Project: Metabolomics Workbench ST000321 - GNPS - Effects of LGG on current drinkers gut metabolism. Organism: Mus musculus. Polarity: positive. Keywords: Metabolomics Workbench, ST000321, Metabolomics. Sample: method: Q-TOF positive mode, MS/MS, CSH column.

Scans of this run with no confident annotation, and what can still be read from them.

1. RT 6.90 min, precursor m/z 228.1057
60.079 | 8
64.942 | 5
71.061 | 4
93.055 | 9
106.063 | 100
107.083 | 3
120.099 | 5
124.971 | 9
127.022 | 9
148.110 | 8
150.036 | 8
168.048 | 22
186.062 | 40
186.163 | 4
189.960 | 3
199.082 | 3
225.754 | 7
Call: Best ion formula, uncertain: C11H18NO2S+. This spectrum alone may not be enough to confirm it. Much of the strong signal is not assigned to this ion.

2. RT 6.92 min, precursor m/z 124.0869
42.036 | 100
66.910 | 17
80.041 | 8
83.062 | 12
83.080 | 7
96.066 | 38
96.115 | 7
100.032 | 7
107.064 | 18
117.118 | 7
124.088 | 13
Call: Best ion formula, uncertain: C6H10N3+. Much of the strong signal is not assigned to this ion.

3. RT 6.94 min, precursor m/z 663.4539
57.073 | 20
88.082 | 6
135.885 | 10
218.993 | 8
383.149 | 9
402.343 | 8
410.876 | 21
439.195 | 13
495.262 | 92
495.386 | 7
506.429 | 18
551.329 | 100 C34H48O4P+
552.366 | 8
553.469 | 11
587.612 | 7
594.704 | 6
607.393 | 95 C38H56O4P+ (C4H8 lost)
663.445 | 42 C42H64O4P+ (precursor)
Call: [M+H]+ of C42H63O4P; probably Tris(2,4-di-tert-butylphenyl)phosphate, CC(C)(C)c1ccc(OP(=O)(Oc2ccc(C(C)(C)C)cc2C(C)(C)C)Oc2ccc(C(C)(C)C)cc2C(C)(C)C)c(C(C)(C)C)c1 or a near isomer. A better scan would help confirm this.
Candidates for C42H63O4P [M+H]+, with the chance of each: Tris(2,4-di-tert-butylphenyl)phosphate, CC(C)(C)c1ccc(OP(=O)(Oc2ccc(C(C)(C)C)cc2C(C)(C)C)Oc2ccc(C(C)(C)C)cc2C(C)(C)C)c(C(C)(C)C)c1 0.42 | tris(2,5-ditert-butylphenyl) phosphate, CC(C)(C)c1ccc(C(C)(C)C)c(OP(=O)(Oc2cc(C(C)(C)C)ccc2C(C)(C)C)Oc2cc(C(C)(C)C)ccc2C(C)(C)C)c1 0.05 | not listed 0.53

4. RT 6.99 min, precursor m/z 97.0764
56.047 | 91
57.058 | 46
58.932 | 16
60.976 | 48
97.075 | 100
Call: Best ion formula, uncertain: C5H9N2+. Much of the strong signal is not assigned to this ion.

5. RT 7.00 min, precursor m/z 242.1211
43.061 | 3
93.054 | 6
93.085 | 3
106.065 | 100 C7H8N+
106.114 | 5
107.055 | 6
134.042 | 6
150.037 | 8
168.048 | 10 C8H10NOS+ (C4H10O lost)
178.068 | 24 C10H12NS+ (C2H8O2 lost)
186.055 | 5
198.082 | 5
215.249 | 4
242.122 | 16 C12H20NO2S+ (precursor)
Call: C12H20NO2S+; most likely C12H19NO2S as [M+H]+. No structure assigned. A better scan would help confirm this.

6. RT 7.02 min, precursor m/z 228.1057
77.038 | 7 C6H5+
83.049 | 7 C5H7O+
84.958 | 5
93.059 | 7
95.071 | 4
106.065 | 100 C7H8N+
106.127 | 4
114.074 | 3
150.030 | 5
168.047 | 16 C8H10NOS+ (C3H8O lost)
178.063 | 7
182.056 | 3
186.054 | 25
210.090 | 6
Call: Best ion formula, uncertain: C11H18NO2S+. This spectrum alone may not be enough to confirm it.

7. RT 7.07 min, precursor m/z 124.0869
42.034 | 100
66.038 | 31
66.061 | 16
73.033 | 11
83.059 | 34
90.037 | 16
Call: The ion is C6H10N3+. A better scan would help confirm this.

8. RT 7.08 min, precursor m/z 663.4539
57.072 | 13
59.061 | 9
85.100 | 17
269.125 | 5
341.310 | 6
342.295 | 21
342.352 | 7
379.817 | 5
439.191 | 8
465.736 | 5
488.886 | 11
495.264 | 84 C30H40O4P+
496.338 | 9
496.448 | 5
551.329 | 100 C34H48O4P+
552.324 | 26
595.441 | 8
607.387 | 42
Call: [M+H]+ of C42H63O4P; a weak lead is Tris(2,4-di-tert-butylphenyl)phosphate, CC(C)(C)c1ccc(OP(=O)(Oc2ccc(C(C)(C)C)cc2C(C)(C)C)Oc2ccc(C(C)(C)C)cc2C(C)(C)C)c(C(C)(C)C)c1 or something close to it. Likely class: Organic phosphoric acids and derivatives.
Candidates for C42H63O4P [M+H]+, with the chance of each: Tris(2,4-di-tert-butylphenyl)phosphate, CC(C)(C)c1ccc(OP(=O)(Oc2ccc(C(C)(C)C)cc2C(C)(C)C)Oc2ccc(C(C)(C)C)cc2C(C)(C)C)c(C(C)(C)C)c1 0.17 | tris(2,6-ditert-butylphenyl) phosphate, CC(C)(C)c1cccc(C(C)(C)C)c1OP(=O)(Oc1c(C(C)(C)C)cccc1C(C)(C)C)Oc1c(C(C)(C)C)cccc1C(C)(C)C 0.06 | tris(2,5-ditert-butylphenyl) phosphate, CC(C)(C)c1ccc(C(C)(C)C)c(OP(=O)(Oc2cc(C(C)(C)C)ccc2C(C)(C)C)Oc2cc(C(C)(C)C)ccc2C(C)(C)C)c1 0.04 | not listed 0.73

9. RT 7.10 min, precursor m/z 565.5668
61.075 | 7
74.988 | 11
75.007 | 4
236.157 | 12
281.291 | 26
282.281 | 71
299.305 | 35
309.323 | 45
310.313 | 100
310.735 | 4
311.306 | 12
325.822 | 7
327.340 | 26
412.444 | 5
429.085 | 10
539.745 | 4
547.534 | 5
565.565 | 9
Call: Best ion formula, uncertain: C36H73N2O2+. This spectrum alone may not be enough to confirm it.

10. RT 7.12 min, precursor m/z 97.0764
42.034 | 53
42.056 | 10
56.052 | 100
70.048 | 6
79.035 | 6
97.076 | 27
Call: The ion is C5H9N2+. Much of the strong signal is not assigned to this ion.

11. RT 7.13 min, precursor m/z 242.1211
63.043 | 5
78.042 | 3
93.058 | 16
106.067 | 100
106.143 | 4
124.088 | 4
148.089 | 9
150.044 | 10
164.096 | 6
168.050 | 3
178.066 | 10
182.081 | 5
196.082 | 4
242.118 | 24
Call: The ion is C12H20NO2S+. A better scan would help confirm this. Much of the strong signal is not assigned to this ion.

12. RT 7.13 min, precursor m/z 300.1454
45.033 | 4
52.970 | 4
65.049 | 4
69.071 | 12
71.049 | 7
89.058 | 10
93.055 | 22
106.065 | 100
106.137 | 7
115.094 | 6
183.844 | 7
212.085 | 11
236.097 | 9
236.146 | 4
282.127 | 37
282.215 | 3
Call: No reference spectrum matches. Formula: undetermined. Fragments with one fitting formula: 106.065 C7H8N+, 93.055 C3H9O3+, 71.049 C4H7O+.

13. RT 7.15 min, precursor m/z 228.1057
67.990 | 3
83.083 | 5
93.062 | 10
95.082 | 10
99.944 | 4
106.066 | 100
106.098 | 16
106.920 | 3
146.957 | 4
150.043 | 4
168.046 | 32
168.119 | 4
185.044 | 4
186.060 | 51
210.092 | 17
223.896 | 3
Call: Best ion formula, uncertain: C11H18NO2S+. A better scan would help confirm this.

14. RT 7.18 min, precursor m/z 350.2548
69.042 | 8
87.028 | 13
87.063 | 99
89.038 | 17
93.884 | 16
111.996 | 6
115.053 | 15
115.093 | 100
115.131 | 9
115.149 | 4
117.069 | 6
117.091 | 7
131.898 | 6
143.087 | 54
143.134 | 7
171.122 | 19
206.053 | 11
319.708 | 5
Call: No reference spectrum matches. Formula: undetermined. Fragments with one fitting formula: 117.091 C6H13O2+, 89.038 C7H5+.

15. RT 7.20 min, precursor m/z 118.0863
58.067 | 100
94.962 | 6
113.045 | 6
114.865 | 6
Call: The ion is C5H12NO2+. Much of the strong signal is not assigned to this ion.

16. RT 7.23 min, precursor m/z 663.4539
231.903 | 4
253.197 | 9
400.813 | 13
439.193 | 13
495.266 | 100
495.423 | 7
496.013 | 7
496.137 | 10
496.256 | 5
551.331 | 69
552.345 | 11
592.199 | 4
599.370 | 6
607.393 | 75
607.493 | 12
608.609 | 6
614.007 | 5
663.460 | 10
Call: The ion is C42H64O4P+. A better scan would help confirm this.

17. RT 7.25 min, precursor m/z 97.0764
42.033 | 27 C2H4N+ (C3H5N lost)
43.039 | 17
43.053 | 10 C3H7+ (C2H2N2 lost)
51.027 | 25
56.049 | 100 C3H6N+ (C2H3N lost)
56.072 | 13
70.062 | 27
70.083 | 6
97.075 | 87 C5H9N2+ (precursor)
Call: The ion is C5H9N2+. A better scan would help confirm this.

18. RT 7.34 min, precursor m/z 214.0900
93.057 | 41 C6H7N+•
93.083 | 17
97.861 | 5
106.064 | 100 C7H8N+
106.114 | 10
109.120 | 6
121.092 | 18
121.123 | 11
121.859 | 6
134.018 | 6
150.038 | 71
150.178 | 6
189.881 | 6
196.076 | 12
Call: C10H16NO2S+; most likely C10H15NO2S as [M+H]+. No structure assigned.

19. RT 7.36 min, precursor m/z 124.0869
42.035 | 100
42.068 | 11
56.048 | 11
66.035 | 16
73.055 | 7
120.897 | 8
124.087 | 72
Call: Best ion formula, uncertain: C6H10N3+.

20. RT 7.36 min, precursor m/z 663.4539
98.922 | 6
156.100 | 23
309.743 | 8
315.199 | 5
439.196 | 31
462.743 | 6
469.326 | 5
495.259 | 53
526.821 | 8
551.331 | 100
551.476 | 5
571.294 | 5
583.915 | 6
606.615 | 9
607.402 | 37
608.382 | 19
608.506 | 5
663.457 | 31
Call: The ion is C42H64O4P+.

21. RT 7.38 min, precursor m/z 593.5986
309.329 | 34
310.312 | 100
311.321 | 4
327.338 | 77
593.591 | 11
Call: The ion is C38H77N2O2+. A better scan would help confirm this.

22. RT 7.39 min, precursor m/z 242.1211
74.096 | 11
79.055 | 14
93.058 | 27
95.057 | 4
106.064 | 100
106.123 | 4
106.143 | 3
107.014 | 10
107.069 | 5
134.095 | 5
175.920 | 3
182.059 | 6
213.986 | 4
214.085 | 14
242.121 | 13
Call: Best ion formula, uncertain: C12H20NO2S+. This spectrum alone may not be enough to confirm it.

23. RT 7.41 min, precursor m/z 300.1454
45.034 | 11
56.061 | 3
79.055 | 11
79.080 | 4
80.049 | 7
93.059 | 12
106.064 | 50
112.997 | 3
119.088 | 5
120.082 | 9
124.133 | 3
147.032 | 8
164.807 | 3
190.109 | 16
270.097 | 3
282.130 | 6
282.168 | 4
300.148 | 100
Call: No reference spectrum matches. Formula: undetermined. Losses from the precursor: C6H12O6 to 120.082. Fragments with one fitting formula: 106.064 C7H8N+, 80.049 C5H6N+, 45.034 C2H5O+.

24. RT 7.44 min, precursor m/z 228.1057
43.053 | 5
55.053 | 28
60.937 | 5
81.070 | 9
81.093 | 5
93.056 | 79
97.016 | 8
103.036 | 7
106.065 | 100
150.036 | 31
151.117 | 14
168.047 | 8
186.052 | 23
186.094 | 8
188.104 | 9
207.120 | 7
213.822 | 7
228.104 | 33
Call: Best ion formula, uncertain: C11H18NO2S+. A better scan would help confirm this.

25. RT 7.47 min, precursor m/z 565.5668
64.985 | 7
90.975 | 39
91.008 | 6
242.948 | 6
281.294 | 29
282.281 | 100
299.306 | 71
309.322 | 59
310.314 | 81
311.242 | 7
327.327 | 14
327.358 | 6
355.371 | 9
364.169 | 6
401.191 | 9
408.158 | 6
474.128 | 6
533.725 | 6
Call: Best ion formula, uncertain: C36H73N2O2+. A better scan would help confirm this.
